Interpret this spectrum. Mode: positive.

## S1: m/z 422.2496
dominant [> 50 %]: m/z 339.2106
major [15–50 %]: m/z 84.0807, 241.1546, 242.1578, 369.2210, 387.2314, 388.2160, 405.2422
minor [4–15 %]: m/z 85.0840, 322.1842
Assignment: The ion is C18H36N3O8+. A better scan would help confirm this. Eluted at 93 s.

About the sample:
Species: Bifidobacterium longum
Acquired on: Orbitrap Fusion Lumos
Preparation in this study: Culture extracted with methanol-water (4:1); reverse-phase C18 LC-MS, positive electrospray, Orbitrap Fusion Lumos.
Run details: method: C18 reverse phase, positive ESI, Orbitrap Fusion Lumos; extract: methanol-water (4:1); treatment: cholic acid and deoxycholic acid without GR-7; material: culture; time: 8 hours
Study: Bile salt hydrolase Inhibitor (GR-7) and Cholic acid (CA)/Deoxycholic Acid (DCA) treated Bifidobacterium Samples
